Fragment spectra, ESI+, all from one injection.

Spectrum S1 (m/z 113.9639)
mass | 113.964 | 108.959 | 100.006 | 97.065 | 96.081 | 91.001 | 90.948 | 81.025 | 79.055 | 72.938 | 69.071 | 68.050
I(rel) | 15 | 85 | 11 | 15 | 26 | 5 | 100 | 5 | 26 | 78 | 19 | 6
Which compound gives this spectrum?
Probably not a sample metabolite as such: iron adduct ion, FeC2H4NO+. tR 41.3 min.

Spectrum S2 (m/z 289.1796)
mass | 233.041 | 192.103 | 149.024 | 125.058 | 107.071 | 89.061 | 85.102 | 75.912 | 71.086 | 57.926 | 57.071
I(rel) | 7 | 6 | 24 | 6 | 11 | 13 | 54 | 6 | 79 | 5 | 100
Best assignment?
Best ion formula, uncertain: C18H25O3+. A better scan would help confirm this. tR 40.6 min.
Fragment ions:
57.071 C4H9+
71.086 C5H11+
85.102 C6H13+
107.071 C4H11O3+
149.024 C8H5O3+

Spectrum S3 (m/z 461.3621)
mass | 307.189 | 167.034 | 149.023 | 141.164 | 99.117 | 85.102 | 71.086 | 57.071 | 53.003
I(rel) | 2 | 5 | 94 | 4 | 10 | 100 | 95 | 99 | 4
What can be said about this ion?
Tentatively CC(C)CCCCCCCCOC(=O)c1ccccc1C(=O)OCCCCCCCC(C)C or a related isomer (C29H48O4, [M+H]+). Class: Benzene and substituted derivatives. tR 41.1 min.
Fragment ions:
57.071 C4H9+
71.086 C5H11+
85.102 C6H13+
99.117 C7H15+
149.023 C8H5O3+
167.034 C8H7O4+
Chance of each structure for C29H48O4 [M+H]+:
CC(C)CCCCCCCCOC(=O)c1ccccc1C(=O)OCCCCCCCC(C)C: 16%
1-O-decyl 2-O-undecyl benzene-1,2-dicarboxylate, CCCCCCCCCCCOC(=O)c1ccccc1C(=O)OCCCCCCCCCC: 8%
CC(C)CCCCCCCCCCOC(=O)c1ccccc1C(=O)OCCCCCC(C)C: 5%
1-O-decyl 2-O-(9-methyldecyl) benzene-1,2-dicarboxylate, CCCCCCCCCCOC(=O)c1ccccc1C(=O)OCCCCCCCCC(C)C: 4%
2-O-(8-methylnonyl) 1-O-undecyl benzene-1,2-dicarboxylate, CCCCCCCCCCCOC(=O)c1ccccc1C(=O)OCCCCCCCC(C)C: 3%
not listed: 64%

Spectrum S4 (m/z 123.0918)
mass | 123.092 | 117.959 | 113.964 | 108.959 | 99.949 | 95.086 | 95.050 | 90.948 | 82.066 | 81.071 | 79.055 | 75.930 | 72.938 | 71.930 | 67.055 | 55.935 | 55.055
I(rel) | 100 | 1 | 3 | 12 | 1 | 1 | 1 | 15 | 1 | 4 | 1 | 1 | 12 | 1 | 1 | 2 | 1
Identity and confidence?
Best ion formula, uncertain: C7H11N2+. This spectrum alone may not be enough to confirm it. tR 40.6 min.

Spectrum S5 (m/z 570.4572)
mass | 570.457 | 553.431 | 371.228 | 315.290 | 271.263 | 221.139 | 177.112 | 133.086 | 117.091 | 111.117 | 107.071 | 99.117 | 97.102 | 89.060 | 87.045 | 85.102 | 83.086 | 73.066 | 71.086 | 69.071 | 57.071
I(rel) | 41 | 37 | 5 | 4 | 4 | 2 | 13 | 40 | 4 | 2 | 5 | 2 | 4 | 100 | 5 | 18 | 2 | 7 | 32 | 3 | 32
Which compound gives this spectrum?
Tentatively CCCCCCCCCCCCCOCCOCCOCCOCCOCCOCCOCCOCCO or a related isomer (C29H60O9, [M+NH4]+). Class: Organooxygen compounds. tR 41.2 min.
Fragment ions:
57.071 C4H9+
71.086 C5H11+
73.066 C4H9O+
85.102 C6H13+
87.045 C4H7O2+
89.060 C4H9O2+
107.071 C4H11O3+
117.091 C6H13O2+
133.086 C6H13O3+
177.112 C8H17O4+
271.263 C17H35O2+
570.457 C29H64NO9+ (precursor)
Chance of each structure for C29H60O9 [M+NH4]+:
CCCCCCCCCCCCCOCCOCCOCCOCCOCCOCCOCCOCCO: 53%
CC(C)CCCCCCCCCCOCCOCCOCCOCCOCCOCCOCCOCCO: 5%
CCCCCCCCCCCC(C)OCCOCCOCCOCCOCCOCCOCCOCCO: 4%
not listed: 38%

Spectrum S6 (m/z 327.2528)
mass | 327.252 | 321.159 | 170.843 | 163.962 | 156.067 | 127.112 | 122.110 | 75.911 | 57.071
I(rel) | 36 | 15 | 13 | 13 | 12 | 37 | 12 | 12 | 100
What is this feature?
Best ion formula, uncertain: C19H35O4+. tR 40.4 min.
Fragment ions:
57.071 C4H9+
127.112 C8H15O+
327.252 C19H35O4+ (precursor)

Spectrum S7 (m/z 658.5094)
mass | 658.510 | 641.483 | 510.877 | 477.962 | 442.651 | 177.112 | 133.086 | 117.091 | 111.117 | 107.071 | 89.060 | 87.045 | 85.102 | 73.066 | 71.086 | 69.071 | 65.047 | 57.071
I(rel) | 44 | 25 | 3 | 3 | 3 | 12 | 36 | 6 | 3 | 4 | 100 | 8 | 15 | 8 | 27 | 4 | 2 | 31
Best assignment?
Tentatively C13-Alcohol-10-ethoxylate, CCCCCCCCCCCCCOCCOCCOCCOCCOCCOCCOCCOCCOCCOCCO or a related isomer (C33H68O11, [M+NH4]+). Class: Organooxygen compounds. tR 41.0 min.
Fragment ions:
57.071 C4H9+
71.086 C5H11+
73.066 C4H9O+
85.102 C6H13+
87.045 C4H7O2+
89.060 C4H9O2+
117.091 C6H13O2+
133.086 C6H13O3+
177.112 C8H17O4+
658.510 C33H72NO11+ (precursor)
Chance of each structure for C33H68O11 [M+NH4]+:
C13-Alcohol-10-ethoxylate, CCCCCCCCCCCCCOCCOCCOCCOCCOCCOCCOCCOCCOCCOCCO: 38%
CC(C)CCCCCCCCCCOCCOCCOCCOCCOCCOCCOCCOCCOCCOCCO: 4%
not listed: 58%

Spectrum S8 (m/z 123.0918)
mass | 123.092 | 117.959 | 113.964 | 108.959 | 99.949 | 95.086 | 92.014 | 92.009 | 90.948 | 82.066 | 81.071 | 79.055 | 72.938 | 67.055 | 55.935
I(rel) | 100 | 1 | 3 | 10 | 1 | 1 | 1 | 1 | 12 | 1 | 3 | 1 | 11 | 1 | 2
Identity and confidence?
Best ion formula, uncertain: C7H11N2+. This spectrum alone may not be enough to confirm it. tR 41.2 min.

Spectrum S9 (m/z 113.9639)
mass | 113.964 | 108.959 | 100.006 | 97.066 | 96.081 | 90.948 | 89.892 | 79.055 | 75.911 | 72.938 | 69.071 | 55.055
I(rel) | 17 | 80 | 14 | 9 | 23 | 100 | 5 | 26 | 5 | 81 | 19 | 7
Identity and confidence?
Probably not a sample metabolite as such: iron adduct ion, FeC2H4NO+. tR 40.7 min.

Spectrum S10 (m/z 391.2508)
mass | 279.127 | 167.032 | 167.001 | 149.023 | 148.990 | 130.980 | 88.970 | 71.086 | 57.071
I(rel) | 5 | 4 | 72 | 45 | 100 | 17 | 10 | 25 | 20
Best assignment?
Best ion formula, uncertain: C20H39O5S+. This ion alone may not settle the call. tR 41.2 min.
Fragment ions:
57.071 C4H9+
71.086 C5H11+
88.970 C2HO2S+
130.980 C4H3O3S+
148.990 C4H5O4S+
167.001 C4H7O5S+
279.127 C12H23O5S+

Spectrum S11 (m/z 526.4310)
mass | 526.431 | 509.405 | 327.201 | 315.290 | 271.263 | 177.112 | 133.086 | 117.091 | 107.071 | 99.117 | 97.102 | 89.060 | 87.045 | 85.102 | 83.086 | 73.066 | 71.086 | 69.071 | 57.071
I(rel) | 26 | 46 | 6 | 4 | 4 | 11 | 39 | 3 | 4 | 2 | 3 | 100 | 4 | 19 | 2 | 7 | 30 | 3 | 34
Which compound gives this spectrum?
Tentatively CCCCCCCCCCCCCOCCOCCOCCOCCOCCOCCOCCO or a related isomer (C27H56O8, [M+NH4]+). Class: Organooxygen compounds. tR 41.4 min.
Fragment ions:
57.071 C4H9+
71.086 C5H11+
73.066 C4H9O+
85.102 C6H13+
87.045 C4H7O2+
107.071 C4H11O3+
526.431 C27H60NO8+ (precursor)
Chance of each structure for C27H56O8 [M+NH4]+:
CCCCCCCCCCCCCOCCOCCOCCOCCOCCOCCOCCO: 68%
CC(C)CCCCCCCCCCOCCOCCOCCOCCOCCOCCOCCO: 4%
not listed: 28%

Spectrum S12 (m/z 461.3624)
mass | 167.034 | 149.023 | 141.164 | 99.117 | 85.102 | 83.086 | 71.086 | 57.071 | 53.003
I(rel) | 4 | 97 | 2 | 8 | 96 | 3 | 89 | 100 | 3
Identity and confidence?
Tentatively CC(C)CCCCCCCCOC(=O)c1ccccc1C(=O)OCCCCCCCC(C)C or a related isomer (C29H48O4, [M+H]+). Class: Benzene and substituted derivatives. tR 40.5 min.
Fragment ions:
57.071 C4H9+
71.086 C5H11+
85.102 C6H13+
99.117 C7H15+
149.023 C8H5O3+
Chance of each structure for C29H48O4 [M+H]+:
CC(C)CCCCCCCCOC(=O)c1ccccc1C(=O)OCCCCCCCC(C)C: 16%
1-O-decyl 2-O-undecyl benzene-1,2-dicarboxylate, CCCCCCCCCCCOC(=O)c1ccccc1C(=O)OCCCCCCCCCC: 8%
CC(C)CCCCCCCCCCOC(=O)c1ccccc1C(=O)OCCCCCC(C)C: 5%
1-O-decyl 2-O-(9-methyldecyl) benzene-1,2-dicarboxylate, CCCCCCCCCCOC(=O)c1ccccc1C(=O)OCCCCCCCCC(C)C: 4%
2-O-(8-methylnonyl) 1-O-undecyl benzene-1,2-dicarboxylate, CCCCCCCCCCCOC(=O)c1ccccc1C(=O)OCCCCCCCC(C)C: 3%
not listed: 64%

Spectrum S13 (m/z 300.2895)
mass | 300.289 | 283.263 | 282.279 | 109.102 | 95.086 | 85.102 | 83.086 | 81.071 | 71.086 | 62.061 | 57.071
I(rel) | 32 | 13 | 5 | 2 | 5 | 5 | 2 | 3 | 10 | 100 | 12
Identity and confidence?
Likely Palmitoylethanolamide, CCCCCCCCCCCCCCCC(=O)NCCO or a close isomer (C18H37NO2, [M+H]+). Class: Organonitrogen compounds. tR 40.4 min.
Fragment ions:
57.071 C4H9+
62.061 C2H8NO+
71.086 C5H11+
85.102 C6H13+
95.086 C7H11+
300.289 C18H38NO2+ (precursor)
Chance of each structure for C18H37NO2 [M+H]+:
Palmitoylethanolamide, CCCCCCCCCCCCCCCC(=O)NCCO: 88%
not listed: 12%

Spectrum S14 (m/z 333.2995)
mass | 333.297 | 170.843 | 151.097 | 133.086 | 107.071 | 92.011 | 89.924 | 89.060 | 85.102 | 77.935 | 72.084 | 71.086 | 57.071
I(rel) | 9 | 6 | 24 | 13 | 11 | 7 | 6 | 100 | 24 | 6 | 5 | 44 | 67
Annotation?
Tentatively 2-[2-(2-tridecoxyethoxy)ethoxy]ethanol, CCCCCCCCCCCCCOCCOCCOCCO or a related isomer (C19H40O4, [M+H]+). Class: Organooxygen compounds. tR 41.1 min.
Fragment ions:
57.071 C4H9+
71.086 C5H11+
85.102 C6H13+
107.071 C4H11O3+
151.097 C6H15O4+
Chance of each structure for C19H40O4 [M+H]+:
2-[2-(2-tridecoxyethoxy)ethoxy]ethanol, CCCCCCCCCCCCCOCCOCCOCCO: 64%
2-[2-[2-(11-methyldodecoxy)ethoxy]ethoxy]ethanol, CC(C)CCCCCCCCCCOCCOCCOCCO: 4%
not listed: 32%

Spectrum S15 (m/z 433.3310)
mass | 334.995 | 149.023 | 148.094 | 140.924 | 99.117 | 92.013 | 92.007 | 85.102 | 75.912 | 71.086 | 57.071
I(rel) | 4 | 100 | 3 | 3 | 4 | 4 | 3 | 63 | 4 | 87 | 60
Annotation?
Likely formula C27H44O4 ([M+H]+, ion C27H45O4+). Class: Benzene and substituted derivatives. tR 41.1 min.
Fragment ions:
57.071 C4H9+
71.086 C5H11+
85.102 C6H13+
99.117 C7H15+
149.023 C8H5O3+
Chance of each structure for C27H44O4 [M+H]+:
CC(C)CCCCCCCOC(=O)c1ccccc1C(=O)OCCCCCCC(C)C: 14%
2-O-decyl 1-O-nonyl benzene-1,2-dicarboxylate, CCCCCCCCCCOC(=O)c1ccccc1C(=O)OCCCCCCCCC: 9%
not listed: 77%

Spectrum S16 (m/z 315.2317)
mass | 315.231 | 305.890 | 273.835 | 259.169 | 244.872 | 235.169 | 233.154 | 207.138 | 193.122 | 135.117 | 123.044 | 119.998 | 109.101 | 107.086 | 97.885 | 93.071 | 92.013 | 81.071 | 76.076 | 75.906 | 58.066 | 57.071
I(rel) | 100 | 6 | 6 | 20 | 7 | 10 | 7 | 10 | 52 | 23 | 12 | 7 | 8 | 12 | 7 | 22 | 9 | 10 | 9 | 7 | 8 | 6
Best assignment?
Tentatively delta9-Tetrahydrocannabinol, CCCCCc1cc(O)c2c(c1)OC(C)(C)C1CCC(C)=CC21 or a related isomer (C21H30O2, [M+H]+). tR 41.3 min.
Fragment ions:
57.071 C4H9+
81.071 C6H9+
93.071 C7H9+
107.086 C8H11+
109.101 C8H13+
123.044 C7H7O2+
135.117 C10H15+
193.122 C12H17O2+
207.138 C13H19O2+
233.154 C15H21O2+
315.231 C21H31O2+ (precursor)
Chance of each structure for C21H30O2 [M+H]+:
delta9-Tetrahydrocannabinol, CCCCCc1cc(O)c2c(c1)OC(C)(C)C1CCC(C)=CC21: 13%
Cannabidiol, C=C(C)C1CCC(C)=CC1c1c(O)cc(CCCCC)cc1O: 13%
Abnormal cannabidiol, C=C(C)C1CCC(C)=CC1c1c(O)cc(O)cc1CCCCC: 6%
CC=CC1CCC(C)=CC1c1c(O)cc(CCCCC)cc1O: 4%
not listed: 64%

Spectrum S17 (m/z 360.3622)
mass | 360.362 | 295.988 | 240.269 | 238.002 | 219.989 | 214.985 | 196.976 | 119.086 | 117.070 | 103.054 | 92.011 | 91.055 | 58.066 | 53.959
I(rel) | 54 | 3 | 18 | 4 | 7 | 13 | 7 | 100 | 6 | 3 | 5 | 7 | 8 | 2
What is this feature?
Tentatively (4-ethylphenyl)methyl-dimethyl-tetradecylazanium, CCCCCCCCCCCCCC[N+](C)(C)Cc1ccc(CC)cc1 or a related isomer (C25H46N, [M]+). Class: Benzene and substituted derivatives. tR 41.4 min.
Fragment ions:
58.066 C3H8N+
91.055 C7H7+
117.070 C9H9+
119.086 C9H11+
240.269 C16H34N+
360.362 C25H46N+ (precursor)
Chance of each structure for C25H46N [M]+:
(4-ethylphenyl)methyl-dimethyl-tetradecylazanium, CCCCCCCCCCCCCC[N+](C)(C)Cc1ccc(CC)cc1: 59%
not listed: 41%

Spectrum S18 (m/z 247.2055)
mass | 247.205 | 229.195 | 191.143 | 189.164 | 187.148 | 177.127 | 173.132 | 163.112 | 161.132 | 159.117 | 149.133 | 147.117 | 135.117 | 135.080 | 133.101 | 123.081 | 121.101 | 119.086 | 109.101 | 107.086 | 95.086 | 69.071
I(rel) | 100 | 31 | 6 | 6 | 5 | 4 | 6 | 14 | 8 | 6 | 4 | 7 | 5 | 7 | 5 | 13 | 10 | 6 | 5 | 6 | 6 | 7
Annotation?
Composition C17H27O+; not identified further. Class: Prenol lipids. tR 40.9 min.
Fragment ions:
69.071 C5H9+
95.086 C7H11+
107.086 C8H11+
109.101 C8H13+
119.086 C9H11+
121.101 C9H13+
123.081 C8H11O+
133.101 C10H13+
135.080 C9H11O+
135.117 C10H15+
147.117 C11H15+
149.133 C11H17+
159.117 C12H15+
161.132 C12H17+
163.112 C11H15O+
173.132 C13H17+
187.148 C14H19+
189.164 C14H21+
191.143 C13H19O+
247.205 C17H27O+ (precursor)
Chance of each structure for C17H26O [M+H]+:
Acetylcedrene, CC(=O)C1=C(C)C2CC3(C1)C(C)CCC3C2(C)C: 9%
C=C1CCC23CC1C(C)(C)C2C(C(C)=O)CC3C: 4%
not listed: 87%

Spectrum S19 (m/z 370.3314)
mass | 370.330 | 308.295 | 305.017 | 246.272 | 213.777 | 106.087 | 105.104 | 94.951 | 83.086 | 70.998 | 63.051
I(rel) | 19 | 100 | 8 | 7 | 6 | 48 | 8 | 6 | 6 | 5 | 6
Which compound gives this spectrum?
Likely formula C22H43NO3 ([M+H]+, ion C22H44NO3+). tR 41.0 min.

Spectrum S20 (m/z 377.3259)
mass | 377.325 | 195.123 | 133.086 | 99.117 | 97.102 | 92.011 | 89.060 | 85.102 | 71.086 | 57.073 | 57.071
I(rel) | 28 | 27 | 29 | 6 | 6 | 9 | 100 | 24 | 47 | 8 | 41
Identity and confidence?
Tentatively 2-[2-[2-(2-tridecoxyethoxy)ethoxy]ethoxy]ethanol, CCCCCCCCCCCCCOCCOCCOCCOCCO or a related isomer (C21H44O5, [M+H]+). Class: Organooxygen compounds. tR 41.0 min.
Fragment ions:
57.071 C4H9+
71.086 C5H11+
85.102 C6H13+
97.102 C7H13+
99.117 C7H15+
195.123 C8H19O5+
377.325 C21H45O5+ (precursor)
Chance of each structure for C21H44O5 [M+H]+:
2-[2-[2-(2-tridecoxyethoxy)ethoxy]ethoxy]ethanol, CCCCCCCCCCCCCOCCOCCOCCOCCO: 58%
not listed: 42%

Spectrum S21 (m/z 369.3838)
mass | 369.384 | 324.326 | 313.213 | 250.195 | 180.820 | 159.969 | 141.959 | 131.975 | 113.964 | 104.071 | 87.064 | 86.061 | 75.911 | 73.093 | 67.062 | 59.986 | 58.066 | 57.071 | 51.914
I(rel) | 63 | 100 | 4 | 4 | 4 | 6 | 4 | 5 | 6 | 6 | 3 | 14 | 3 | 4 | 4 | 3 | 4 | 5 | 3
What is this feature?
Likely formula C23H48N2O ([M+H]+, ion C23H49N2O+). tR 40.8 min.

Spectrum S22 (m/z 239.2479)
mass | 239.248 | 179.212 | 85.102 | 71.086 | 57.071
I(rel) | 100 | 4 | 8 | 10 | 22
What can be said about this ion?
Likely formula C15H30N2 ([M+H]+, ion C15H31N2+). tR 41.2 min.
Fragment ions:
57.071 C4H9+
71.086 C5H11+
85.102 C6H13+
239.248 C15H31N2+ (precursor)
Chance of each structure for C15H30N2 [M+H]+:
3-(dodecylamino)propanenitrile, CCCCCCCCCCCCNCCC#N: 7%
2,2-dimethyl-6-(2,2,3-trimethylbutylamino)hexanenitrile, CC(C)C(C)(C)CNCCCCC(C)(C)C#N: 4%
not listed: 89%

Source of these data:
Acquired on: Q Exactive
Run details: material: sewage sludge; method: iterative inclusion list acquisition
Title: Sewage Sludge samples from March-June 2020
